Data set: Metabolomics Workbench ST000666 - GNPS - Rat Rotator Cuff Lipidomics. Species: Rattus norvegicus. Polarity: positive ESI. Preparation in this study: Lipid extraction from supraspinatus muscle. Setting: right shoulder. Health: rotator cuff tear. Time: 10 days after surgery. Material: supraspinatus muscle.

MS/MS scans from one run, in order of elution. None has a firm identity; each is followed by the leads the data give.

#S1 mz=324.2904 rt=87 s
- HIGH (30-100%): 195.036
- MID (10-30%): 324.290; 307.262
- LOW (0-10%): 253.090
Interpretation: Tentative composition C20H38NO2+. A better scan would help confirm this. Some main peaks are unassigned, so the spectrum may be mixed.

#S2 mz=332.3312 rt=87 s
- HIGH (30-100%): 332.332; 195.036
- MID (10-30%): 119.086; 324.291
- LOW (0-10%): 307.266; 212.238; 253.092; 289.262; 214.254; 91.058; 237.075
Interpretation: The ion is C23H42N+.

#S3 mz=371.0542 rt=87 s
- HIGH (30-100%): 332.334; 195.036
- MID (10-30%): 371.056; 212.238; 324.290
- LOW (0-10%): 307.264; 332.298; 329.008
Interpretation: Tentative composition C22H11O6+. May be an in-source fragment. Some main peaks are unassigned, so the spectrum may be mixed.

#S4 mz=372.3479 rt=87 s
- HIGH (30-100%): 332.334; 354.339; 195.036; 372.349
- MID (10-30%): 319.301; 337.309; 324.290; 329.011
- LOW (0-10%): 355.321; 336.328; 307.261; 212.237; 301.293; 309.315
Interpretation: The ion is C22H46NO3+. Some main peaks are unassigned, so the spectrum may be mixed.

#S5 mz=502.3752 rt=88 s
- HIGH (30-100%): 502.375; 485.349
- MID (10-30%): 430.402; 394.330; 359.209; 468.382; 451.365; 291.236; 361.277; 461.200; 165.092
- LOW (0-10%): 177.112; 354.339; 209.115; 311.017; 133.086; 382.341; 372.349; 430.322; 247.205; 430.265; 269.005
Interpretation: Tentative composition C27H52NO7+.

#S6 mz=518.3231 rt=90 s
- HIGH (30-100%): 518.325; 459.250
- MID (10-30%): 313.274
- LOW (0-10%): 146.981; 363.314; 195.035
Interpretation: Tentatively the lipid LPC 16:0 (C24H50NO7P, [M+Na]+).
Annotated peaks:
  m/z 518.325 C24H50NNaO7P+ (precursor)
  m/z 459.250 C21H41NaO7P+
  m/z 363.314 C23H41NO2+•
  m/z 313.274 C19H37O3+

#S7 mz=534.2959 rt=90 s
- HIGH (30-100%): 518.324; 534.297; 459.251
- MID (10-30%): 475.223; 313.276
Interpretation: Tentative composition C24H50KNO7P+.

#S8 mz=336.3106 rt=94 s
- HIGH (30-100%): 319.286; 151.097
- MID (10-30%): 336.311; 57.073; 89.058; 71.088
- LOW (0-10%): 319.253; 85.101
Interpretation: Tentative composition C18H42NO4+. Another ion of the same compound would help confirm this.
Annotated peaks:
  m/z 336.311 C18H42NO4+ (precursor)
  m/z 319.286 C18H39O4+
  m/z 151.097 C6H15O4+
  m/z 85.101 C6H13+

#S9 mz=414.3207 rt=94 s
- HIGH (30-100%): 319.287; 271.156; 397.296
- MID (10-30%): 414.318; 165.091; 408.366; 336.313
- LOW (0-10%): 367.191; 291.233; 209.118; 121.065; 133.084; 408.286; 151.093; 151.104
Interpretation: Tentative composition C23H44NO5+.
Annotated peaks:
  m/z 397.296 C23H41O5+
  m/z 319.287 C21H37NO+•
  m/z 271.156 C14H23O5+
  m/z 209.118 C12H17O3+
  m/z 165.091 C10H13O2+
  m/z 121.065 C8H9O+

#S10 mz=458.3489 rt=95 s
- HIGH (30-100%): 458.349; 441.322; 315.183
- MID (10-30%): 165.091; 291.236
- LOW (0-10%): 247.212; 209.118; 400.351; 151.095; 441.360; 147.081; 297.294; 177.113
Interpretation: Ion C25H48NO6+, likely [M+NH4]+ of C25H44O6; structure open. A better scan would help confirm this.
Chance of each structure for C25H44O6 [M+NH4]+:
  CCCCCCCCCc1ccc(OCCOCCOCCOCCOCCO)cc1, p=0.16
  CCCCCCC(C)(C)c1ccc(OCCOCCOCCOCCOCCO)cc1, p=0.05
  other, p=0.79
Annotated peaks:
  m/z 458.349 C25H48NO6+ (precursor)
  m/z 441.322 C25H45O6+
  m/z 315.183 C16H27O6+
  m/z 209.118 C12H17O3+
  m/z 165.091 C10H13O2+
  m/z 147.081 C10H11O+

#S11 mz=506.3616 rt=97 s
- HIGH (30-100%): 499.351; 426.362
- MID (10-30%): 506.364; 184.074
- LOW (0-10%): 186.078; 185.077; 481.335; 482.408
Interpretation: Ion C26H53NO6P+, likely [M+H]+ of C26H52NO6P; structure open. Some main peaks are unassigned, so the spectrum may be mixed.

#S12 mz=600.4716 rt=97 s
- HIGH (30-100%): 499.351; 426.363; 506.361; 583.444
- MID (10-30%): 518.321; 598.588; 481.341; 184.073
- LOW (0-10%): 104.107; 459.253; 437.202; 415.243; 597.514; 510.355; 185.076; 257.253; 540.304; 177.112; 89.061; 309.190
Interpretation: Likely Polidocanol, CCCCCCCCCCCCOCCOCCOCCOCCOCCOCCOCCOCCOCCO or a close isomer (C30H62O10, [M+NH4]+). A better scan would help confirm this.
Chance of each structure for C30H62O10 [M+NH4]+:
  Polidocanol, CCCCCCCCCCCCOCCOCCOCCOCCOCCOCCOCCOCCOCCO, p=0.42
  other, p=0.58
Annotated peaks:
  m/z 583.444 C30H63O10+
  m/z 499.351 C24H51O10+
  m/z 184.073 C9H12O4+•
  m/z 177.112 C8H17O4+
  m/z 89.061 C4H9O2+

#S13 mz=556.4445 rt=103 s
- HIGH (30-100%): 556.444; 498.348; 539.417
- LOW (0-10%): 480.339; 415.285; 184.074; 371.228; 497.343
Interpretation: The ion is C28H62NO9+.

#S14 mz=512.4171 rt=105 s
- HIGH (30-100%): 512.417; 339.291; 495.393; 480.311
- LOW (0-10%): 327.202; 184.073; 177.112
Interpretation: The ion is C26H58NO8+. A better scan would help confirm this.

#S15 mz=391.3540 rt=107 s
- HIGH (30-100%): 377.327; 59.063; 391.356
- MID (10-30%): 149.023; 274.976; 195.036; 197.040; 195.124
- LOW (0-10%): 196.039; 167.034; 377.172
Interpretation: Tentative composition C21H47N2O4+. Another ion of the same compound would help confirm this. Some main peaks are unassigned, so the spectrum may be mixed.

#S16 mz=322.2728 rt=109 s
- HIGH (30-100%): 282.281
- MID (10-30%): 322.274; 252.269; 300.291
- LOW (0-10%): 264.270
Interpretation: Tentative composition C20H36NO2+. A better scan would help confirm this.
Annotated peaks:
  m/z 322.274 C20H36NO2+ (precursor)
  m/z 264.270 C18H34N+
  m/z 252.269 C17H34N+

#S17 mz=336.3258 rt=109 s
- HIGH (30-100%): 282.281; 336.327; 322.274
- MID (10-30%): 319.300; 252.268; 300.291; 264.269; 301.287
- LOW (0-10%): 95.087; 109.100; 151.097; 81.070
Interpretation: Ion C22H42NO+, likely [M+H]+ of C22H41NO; structure open.
Chance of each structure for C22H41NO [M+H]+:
  N-cyclobutyloctadec-9-enamide, CCCCCCCCC=CCCCCCCCC(=O)NC1CCC1, p=0.23
  N-but-3-enyloctadec-9-enamide, C=CCCNC(=O)CCCCCCCC=CCCCCCCCC, p=0.04
  other, p=0.73
Annotated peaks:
  m/z 336.327 C22H42NO+ (precursor)
  m/z 319.300 C22H39O+
  m/z 282.281 C18H36NO+
  m/z 264.269 C18H34N+
  m/z 252.268 C17H34N+
  m/z 95.087 C7H11+
  m/z 81.070 C6H9+

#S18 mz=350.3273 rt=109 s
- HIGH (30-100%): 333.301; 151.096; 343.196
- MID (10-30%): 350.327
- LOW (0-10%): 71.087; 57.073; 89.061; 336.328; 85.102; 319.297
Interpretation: Ion C19H44NO4+, likely [M+NH4]+ of C19H40O4; structure open.
Chance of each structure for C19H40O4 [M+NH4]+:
  2-[2-(2-tridecoxyethoxy)ethoxy]ethanol, CCCCCCCCCCCCCOCCOCCOCCO, p=0.17
  2-[2-[2-(11-methyldodecoxy)ethoxy]ethoxy]ethanol, CC(C)CCCCCCCCCCOCCOCCOCCO, p=0.05
  other, p=0.78
Annotated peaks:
  m/z 350.327 C19H44NO4+ (precursor)
  m/z 333.301 C19H41O4+
  m/z 151.096 C6H15O4+
  m/z 85.102 C6H13+

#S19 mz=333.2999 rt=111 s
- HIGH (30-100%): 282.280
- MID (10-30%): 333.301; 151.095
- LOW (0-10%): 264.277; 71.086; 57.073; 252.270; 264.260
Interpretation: The ion is C19H41O4+. A better scan would help confirm this. Some main peaks are unassigned, so the spectrum may be mixed.

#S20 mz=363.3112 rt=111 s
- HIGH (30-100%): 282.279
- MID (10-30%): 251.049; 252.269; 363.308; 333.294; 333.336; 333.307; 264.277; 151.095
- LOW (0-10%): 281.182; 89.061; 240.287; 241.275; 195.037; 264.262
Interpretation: Tentative composition C20H43O5+. Another ion of the same compound would help confirm this.

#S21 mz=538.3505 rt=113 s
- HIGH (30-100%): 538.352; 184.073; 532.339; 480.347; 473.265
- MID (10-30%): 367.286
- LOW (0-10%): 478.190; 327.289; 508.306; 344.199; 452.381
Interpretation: Tentatively the lipid PC 18:0 (C26H52NO8P, [M+H]+).
Annotated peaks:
  m/z 538.352 C26H53NO8P+ (precursor)
  m/z 508.306 C24H47NO8P+
  m/z 480.347 C24H51NO6P+
  m/z 367.286 C22H39O4+
  m/z 327.289 C20H39O3+
  m/z 184.073 C5H15NO4P+

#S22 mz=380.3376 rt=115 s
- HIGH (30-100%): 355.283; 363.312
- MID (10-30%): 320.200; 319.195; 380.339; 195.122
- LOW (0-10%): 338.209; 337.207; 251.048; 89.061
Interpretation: Tentative composition C20H46NO5+. Some main peaks are unassigned, so the spectrum may be mixed.
